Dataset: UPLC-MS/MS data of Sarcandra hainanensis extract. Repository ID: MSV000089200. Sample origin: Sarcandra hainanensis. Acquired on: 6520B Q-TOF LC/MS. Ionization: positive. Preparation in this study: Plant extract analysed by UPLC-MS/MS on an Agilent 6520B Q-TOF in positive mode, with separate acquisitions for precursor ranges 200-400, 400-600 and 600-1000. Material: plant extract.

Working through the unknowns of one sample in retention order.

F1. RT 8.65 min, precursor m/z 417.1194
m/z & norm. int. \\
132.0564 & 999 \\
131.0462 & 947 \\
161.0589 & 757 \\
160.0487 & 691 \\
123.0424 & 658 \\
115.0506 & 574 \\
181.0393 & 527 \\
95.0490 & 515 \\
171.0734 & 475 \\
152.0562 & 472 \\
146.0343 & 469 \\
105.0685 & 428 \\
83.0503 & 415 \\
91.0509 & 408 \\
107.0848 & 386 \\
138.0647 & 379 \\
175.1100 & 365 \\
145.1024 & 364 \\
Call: Tentative composition C21H21O9+. This scan alone may not settle the call. Some main peaks are unassigned, so the spectrum may be mixed.

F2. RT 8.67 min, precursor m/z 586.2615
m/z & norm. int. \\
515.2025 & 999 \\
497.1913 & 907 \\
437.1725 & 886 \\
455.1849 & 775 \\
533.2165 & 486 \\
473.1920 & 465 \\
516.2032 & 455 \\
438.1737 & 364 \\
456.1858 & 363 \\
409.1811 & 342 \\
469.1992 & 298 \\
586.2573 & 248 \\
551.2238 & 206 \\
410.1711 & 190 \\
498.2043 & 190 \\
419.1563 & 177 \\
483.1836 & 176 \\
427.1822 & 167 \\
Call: Tentative composition C31H40NO10+. This scan alone may not settle the call. (p = 0.79).
Assigned peaks: 409.1811: C21H29O8+ loss of C10H11NO2; 410.1711: C24H26O6+•; 419.1563: C21H25NO8+•; 427.1822: C20H29NO9+•; 437.1725: C29H25O4+ loss of C2H15NO6; 455.1849: C29H27O5+ loss of C2H13NO5; 469.1992: C30H29O5+ loss of CH11NO5; 473.1920: C29H29O6+ loss of C2H11NO4; 483.1836: C26H29NO8+•; 497.1913: C31H29O6+ loss of H11NO4; 498.2043: C31H30O6+•; 515.2025: C31H31O7+ loss of H9NO3; 533.2165: C31H33O8+ loss of 2 H2O + NH3; 551.2238: C31H35O9+ loss of H2O + NH3; 586.2573: precursor

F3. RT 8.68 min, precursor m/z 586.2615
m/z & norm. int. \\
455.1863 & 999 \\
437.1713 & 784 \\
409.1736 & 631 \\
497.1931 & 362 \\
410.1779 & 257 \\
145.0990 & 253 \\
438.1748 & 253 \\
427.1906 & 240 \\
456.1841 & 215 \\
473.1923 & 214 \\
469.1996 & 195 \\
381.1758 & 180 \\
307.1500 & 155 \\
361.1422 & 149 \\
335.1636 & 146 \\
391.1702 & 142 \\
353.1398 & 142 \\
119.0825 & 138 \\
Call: Tentative composition C31H40NO10+. (p = 0.75).
Assigned peaks: 335.1636: C22H23O3+; 353.1398: C14H25O10+; 361.1422: C23H21O4+; 409.1736: C20H27NO8+•; 427.1906: C28H27O4+ loss of C3H13NO6; 437.1713: C29H25O4+ loss of C2H15NO6; 456.1841: C21H30NO10+ loss of C10H10; 469.1996: C30H29O5+ loss of CH11NO5; 473.1923: C29H29O6+ loss of C2H11NO4; 497.1931: C31H29O6+ loss of H11NO4

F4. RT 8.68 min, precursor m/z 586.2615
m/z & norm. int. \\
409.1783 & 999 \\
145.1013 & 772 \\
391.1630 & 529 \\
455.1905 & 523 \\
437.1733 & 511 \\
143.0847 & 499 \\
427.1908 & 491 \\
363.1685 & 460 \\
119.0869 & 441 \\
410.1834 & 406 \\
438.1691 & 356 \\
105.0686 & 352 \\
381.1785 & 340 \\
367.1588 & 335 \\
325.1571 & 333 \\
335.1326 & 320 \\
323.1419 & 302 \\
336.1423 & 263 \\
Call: Tentative composition C31H40NO10+. This scan alone may not settle the call. (p = 0.80).
Assigned peaks: 105.0686: C8H9+; 143.0847: C11H11+; 145.1013: C11H13+; 335.1326: C14H23O9+; 336.1423: C17H22NO6+; 363.1685: C19H25NO6+•; 367.1588: C15H27O10+; 381.1785: C19H27NO7+•; 391.1630: C20H25NO7+•; 409.1783: C28H25O3+ loss of C3H15NO7; 437.1733: C29H25O4+ loss of C2H15NO6; 438.1691: C28H24NO4+ loss of C3H16O6; 455.1905: C22H31O10+ loss of C9H9N

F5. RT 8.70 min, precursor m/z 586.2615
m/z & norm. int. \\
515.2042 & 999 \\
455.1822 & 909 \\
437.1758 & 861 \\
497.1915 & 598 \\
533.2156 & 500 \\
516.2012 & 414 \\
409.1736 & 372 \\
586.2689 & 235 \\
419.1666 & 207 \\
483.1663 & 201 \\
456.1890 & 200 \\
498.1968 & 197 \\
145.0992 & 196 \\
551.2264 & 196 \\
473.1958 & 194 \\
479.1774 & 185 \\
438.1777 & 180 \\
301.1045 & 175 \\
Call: Tentative composition C31H40NO10+. (p = 0.81).
Assigned peaks: 145.0992: C11H13+; 301.1045: C17H17O5+; 409.1736: C20H27NO8+•; 419.1666: C22H27O8+ loss of C9H13NO2; 455.1822: C29H27O5+ loss of C2H13NO5; 456.1890: C29H28O5+•; 473.1958: C29H29O6+ loss of C2H11NO4; 479.1774: C23H29NO10+•; 497.1915: C31H29O6+ loss of H11NO4; 515.2042: C31H31O7+ loss of H9NO3; 516.2012: C30H30NO7+ loss of CH10O3; 533.2156: C31H33O8+ loss of 2 H2O + NH3; 551.2264: C31H35O9+ loss of H2O + NH3

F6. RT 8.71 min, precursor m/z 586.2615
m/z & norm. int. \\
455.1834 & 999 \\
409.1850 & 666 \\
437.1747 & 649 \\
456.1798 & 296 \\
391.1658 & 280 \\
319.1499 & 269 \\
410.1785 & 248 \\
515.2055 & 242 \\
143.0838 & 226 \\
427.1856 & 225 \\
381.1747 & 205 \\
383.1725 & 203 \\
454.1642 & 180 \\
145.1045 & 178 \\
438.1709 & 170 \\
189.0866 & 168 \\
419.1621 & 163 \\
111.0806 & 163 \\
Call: Tentative composition C31H40NO10+. (p = 0.57).
Assigned peaks: 111.0806: C7H11O+; 143.0838: C11H11+; 319.1499: C18H23O5+; 381.1747: C16H29O10+; 383.1725: C22H25NO5+•; 391.1658: C28H23O2+ loss of C3H17NO8; 409.1850: C21H29O8+ loss of C10H11NO2; 410.1785: C20H28NO8+ loss of C11H12O2; 427.1856: C28H27O4+ loss of C3H13NO6; 437.1747: C29H25O4+ loss of C2H15NO6; 454.1642: C28H24NO5+ loss of C3H16O5; 455.1834: C29H27O5+ loss of C2H13NO5; 456.1798: C28H26NO5+ loss of C3H14O5; 515.2055: C31H31O7+ loss of H9NO3

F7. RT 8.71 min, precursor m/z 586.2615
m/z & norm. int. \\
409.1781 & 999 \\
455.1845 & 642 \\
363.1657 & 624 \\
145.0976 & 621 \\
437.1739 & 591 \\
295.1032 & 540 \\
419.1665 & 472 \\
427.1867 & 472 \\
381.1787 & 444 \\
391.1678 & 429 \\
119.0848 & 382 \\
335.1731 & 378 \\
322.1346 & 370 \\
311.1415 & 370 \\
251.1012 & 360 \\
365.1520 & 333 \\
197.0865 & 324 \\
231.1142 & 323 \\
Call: Tentative composition C31H40NO10+. This scan alone may not settle the call. (p = 0.80).
Assigned peaks: 119.0848: C9H11+; 231.1142: C18H15+; 311.1415: C23H19O+; 322.1346: C24H18O+•; 335.1731: C18H25NO5+•; 381.1787: C19H27NO7+•; 391.1678: C28H23O2+ loss of C3H17NO8; 409.1781: C28H25O3+ loss of C3H15NO7; 419.1665: C22H27O8+ loss of C9H13NO2; 427.1867: C28H27O4+ loss of C3H13NO6; 437.1739: C29H25O4+ loss of C2H15NO6; 455.1845: C29H27O5+ loss of C2H13NO5

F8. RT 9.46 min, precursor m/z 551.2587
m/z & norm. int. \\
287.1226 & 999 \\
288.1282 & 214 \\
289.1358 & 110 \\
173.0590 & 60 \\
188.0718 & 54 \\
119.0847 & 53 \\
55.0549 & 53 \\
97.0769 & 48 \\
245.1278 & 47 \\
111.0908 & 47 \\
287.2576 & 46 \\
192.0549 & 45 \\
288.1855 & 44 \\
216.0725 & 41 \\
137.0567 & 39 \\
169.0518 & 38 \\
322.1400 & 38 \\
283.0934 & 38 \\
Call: Tentative composition C30H40NaO8+. This scan alone may not settle the call. (p = 0.76).
Assigned peaks: 55.0549: C4H7+; 119.0847: C9H11+; 173.0590: C11H9O2+; 287.1226: C15H20NaO4+

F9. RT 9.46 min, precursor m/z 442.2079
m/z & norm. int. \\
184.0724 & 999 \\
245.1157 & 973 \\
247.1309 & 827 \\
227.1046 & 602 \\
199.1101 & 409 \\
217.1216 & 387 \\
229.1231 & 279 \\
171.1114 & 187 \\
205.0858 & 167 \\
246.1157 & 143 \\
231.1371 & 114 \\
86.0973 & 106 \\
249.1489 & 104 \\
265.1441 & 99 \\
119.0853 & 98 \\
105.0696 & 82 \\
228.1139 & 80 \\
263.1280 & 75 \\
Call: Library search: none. Formula: undetermined. Small ions: 119.0853 C9H11+, 105.0696 C8H9+, 86.0973 C5H12N+.

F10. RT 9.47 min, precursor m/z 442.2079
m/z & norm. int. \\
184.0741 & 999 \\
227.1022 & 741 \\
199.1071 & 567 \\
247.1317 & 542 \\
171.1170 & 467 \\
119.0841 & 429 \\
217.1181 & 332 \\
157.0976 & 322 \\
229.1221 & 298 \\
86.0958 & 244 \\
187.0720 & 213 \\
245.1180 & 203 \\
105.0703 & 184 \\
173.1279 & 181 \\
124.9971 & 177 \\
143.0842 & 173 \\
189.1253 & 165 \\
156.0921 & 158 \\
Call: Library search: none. Formula: undetermined. Small ions: 171.1170 C13H15+, 105.0703 C8H9+, 86.0958 C5H12N+.

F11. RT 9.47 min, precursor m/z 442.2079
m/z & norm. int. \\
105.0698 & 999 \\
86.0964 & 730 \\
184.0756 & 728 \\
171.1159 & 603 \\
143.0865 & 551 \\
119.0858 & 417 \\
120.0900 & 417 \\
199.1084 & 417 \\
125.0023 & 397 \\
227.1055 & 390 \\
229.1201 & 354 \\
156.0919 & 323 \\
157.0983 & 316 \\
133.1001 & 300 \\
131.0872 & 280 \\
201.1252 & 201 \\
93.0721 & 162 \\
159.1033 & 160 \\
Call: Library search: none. Formula: undetermined. Small ions: 171.1159 C13H15+, 133.1001 C10H13+, 119.0858 C9H11+, 105.0698 C8H9+, 86.0964 C5H12N+.

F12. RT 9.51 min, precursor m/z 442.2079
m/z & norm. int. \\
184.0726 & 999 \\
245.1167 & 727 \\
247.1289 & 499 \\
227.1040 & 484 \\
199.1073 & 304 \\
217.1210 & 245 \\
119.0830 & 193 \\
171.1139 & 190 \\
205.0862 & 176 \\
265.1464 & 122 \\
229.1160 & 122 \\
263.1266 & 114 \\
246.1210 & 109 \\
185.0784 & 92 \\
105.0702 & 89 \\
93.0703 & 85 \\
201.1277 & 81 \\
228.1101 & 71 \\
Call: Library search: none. Formula: undetermined. Small ions: 105.0702 C8H9+, 93.0703 C7H9+.

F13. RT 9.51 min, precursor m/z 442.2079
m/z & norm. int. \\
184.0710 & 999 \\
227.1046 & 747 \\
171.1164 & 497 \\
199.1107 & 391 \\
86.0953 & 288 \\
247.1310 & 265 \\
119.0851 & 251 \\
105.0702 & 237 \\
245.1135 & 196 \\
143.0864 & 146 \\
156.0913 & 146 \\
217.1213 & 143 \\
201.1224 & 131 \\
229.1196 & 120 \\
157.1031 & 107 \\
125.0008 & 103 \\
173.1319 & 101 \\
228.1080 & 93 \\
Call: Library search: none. Formula: undetermined. Small ions: 173.1319 C13H17+, 171.1164 C13H15+, 119.0851 C9H11+, 105.0702 C8H9+, 86.0953 C5H12N+.

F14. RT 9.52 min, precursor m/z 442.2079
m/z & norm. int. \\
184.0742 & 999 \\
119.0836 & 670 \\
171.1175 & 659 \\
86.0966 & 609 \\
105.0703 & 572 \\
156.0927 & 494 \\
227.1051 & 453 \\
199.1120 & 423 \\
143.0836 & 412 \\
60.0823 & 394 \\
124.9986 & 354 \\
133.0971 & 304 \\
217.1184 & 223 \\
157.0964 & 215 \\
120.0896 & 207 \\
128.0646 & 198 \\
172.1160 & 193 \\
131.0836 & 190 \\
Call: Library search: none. Formula: undetermined. Small ions: 105.0703 C8H9+, 86.0966 C5H12N+.

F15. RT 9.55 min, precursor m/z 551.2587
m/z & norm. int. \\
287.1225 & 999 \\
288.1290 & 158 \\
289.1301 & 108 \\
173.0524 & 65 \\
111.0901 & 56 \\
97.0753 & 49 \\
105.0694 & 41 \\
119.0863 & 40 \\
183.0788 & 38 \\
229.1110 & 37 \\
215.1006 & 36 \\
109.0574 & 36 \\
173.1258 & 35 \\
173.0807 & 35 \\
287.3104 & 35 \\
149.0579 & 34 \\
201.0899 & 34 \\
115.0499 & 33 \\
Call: Tentative composition C30H40NaO8+. This scan alone may not settle the call. (p = 0.85).
Assigned peaks: 105.0694: C8H9+; 287.1225: C15H20NaO4+

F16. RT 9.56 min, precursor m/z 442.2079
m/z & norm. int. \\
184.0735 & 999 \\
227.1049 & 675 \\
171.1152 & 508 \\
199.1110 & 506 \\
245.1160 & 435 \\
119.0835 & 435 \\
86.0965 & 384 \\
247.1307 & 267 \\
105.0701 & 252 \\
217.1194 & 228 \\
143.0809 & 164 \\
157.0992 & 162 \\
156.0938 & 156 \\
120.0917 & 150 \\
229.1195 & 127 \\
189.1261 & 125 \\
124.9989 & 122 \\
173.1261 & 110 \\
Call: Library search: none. Formula: undetermined. Small ions: 105.0701 C8H9+, 86.0965 C5H12N+.

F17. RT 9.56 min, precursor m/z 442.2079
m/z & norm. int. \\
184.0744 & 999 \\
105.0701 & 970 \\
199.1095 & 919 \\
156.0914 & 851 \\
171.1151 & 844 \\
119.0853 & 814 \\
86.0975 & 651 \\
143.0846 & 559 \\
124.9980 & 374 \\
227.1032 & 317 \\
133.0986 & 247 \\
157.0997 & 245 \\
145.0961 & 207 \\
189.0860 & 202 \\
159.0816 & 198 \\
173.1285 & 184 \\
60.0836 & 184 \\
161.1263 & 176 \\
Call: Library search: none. Formula: undetermined. Small ions: 143.0846 C11H11+, 119.0853 C9H11+, 105.0701 C8H9+.

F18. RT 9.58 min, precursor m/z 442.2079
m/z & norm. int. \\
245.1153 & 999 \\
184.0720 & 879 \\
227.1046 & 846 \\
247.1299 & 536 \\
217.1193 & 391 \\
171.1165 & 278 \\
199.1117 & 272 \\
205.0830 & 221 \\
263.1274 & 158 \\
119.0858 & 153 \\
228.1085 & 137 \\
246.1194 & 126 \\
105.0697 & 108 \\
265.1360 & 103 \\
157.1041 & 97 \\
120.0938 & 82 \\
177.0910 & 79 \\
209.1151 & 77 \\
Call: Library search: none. Formula: undetermined. Small ions: 171.1165 C13H15+, 119.0858 C9H11+, 105.0697 C8H9+.

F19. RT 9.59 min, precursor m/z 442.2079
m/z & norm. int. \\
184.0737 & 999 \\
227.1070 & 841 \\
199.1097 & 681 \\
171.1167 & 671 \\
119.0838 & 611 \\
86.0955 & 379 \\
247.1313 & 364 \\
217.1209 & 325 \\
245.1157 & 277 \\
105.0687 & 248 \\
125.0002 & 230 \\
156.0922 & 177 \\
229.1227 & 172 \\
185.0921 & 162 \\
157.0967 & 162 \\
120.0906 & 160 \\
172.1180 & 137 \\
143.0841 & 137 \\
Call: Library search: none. Formula: undetermined. Small ions: 171.1167 C13H15+, 86.0955 C5H12N+.

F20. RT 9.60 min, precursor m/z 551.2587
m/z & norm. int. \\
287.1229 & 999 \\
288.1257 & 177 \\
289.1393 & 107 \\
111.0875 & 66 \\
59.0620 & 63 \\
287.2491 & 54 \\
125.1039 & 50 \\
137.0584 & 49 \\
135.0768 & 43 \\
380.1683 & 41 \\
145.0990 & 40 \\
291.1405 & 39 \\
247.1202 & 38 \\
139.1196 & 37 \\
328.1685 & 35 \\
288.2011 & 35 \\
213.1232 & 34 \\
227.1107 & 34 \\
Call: Tentative composition C30H40NaO8+. (p = 0.81).
Assigned peaks: 135.0768: C7H12NaO+; 137.0584: C8H9O2+; 287.1229: C15H20NaO4+; 289.1393: C15H22NaO4+

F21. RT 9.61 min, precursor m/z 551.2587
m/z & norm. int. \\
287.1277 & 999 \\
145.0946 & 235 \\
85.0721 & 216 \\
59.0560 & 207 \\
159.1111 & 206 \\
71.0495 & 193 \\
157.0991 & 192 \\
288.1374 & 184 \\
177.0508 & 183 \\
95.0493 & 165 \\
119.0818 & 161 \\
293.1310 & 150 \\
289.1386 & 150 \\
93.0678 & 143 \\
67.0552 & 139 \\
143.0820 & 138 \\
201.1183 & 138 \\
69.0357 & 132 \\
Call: Tentative composition C30H40NaO8+. This scan alone may not settle the call. (p = 0.80).
Assigned peaks: 71.0495: C4H7O+; 95.0493: C6H7O+; 177.0508: C8H10NaO3+; 287.1277: C17H19O4+; 289.1386: C15H22NaO4+; 293.1310: C23H17+

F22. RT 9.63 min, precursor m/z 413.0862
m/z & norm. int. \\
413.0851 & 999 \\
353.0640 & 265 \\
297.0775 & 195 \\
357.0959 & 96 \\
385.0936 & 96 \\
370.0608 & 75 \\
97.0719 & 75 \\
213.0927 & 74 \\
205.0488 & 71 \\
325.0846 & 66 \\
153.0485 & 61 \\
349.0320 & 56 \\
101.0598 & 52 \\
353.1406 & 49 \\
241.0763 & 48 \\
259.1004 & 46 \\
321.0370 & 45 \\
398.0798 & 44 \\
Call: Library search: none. Formula: undetermined. Precursor loses C2H4O2 to 353.0640.

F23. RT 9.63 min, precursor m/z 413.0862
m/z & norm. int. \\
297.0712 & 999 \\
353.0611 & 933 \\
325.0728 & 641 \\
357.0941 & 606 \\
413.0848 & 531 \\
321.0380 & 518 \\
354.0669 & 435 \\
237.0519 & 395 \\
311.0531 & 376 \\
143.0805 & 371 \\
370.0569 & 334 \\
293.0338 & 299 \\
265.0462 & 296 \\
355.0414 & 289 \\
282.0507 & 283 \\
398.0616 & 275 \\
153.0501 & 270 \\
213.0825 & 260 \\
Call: Tentative composition C21H17O9+.

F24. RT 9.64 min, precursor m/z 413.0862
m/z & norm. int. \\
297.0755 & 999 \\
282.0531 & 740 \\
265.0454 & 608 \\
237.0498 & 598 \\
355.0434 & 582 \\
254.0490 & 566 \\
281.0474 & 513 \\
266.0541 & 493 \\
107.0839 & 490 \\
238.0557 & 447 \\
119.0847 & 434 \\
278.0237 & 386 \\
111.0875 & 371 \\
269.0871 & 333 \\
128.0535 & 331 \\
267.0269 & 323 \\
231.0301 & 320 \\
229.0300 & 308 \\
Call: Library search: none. Formula: undetermined. Precursor loses C6H10O4 to 267.0269. Small ions: 119.0847 C9H11+.

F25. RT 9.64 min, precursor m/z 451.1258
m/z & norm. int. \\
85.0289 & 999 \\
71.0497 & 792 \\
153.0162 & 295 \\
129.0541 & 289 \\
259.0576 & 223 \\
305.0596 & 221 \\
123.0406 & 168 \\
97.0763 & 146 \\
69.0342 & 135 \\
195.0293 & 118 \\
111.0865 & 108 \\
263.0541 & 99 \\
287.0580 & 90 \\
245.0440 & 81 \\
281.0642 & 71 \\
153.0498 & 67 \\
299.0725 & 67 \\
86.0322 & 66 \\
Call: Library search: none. Formula candidates: C19H23N4O7S+ (score 0.17, explains 93%). Small ions: 97.0763 C5H9N2+, 85.0289 C4H5O2+, 71.0497 C4H7O+, 69.0342 C4H5O+.
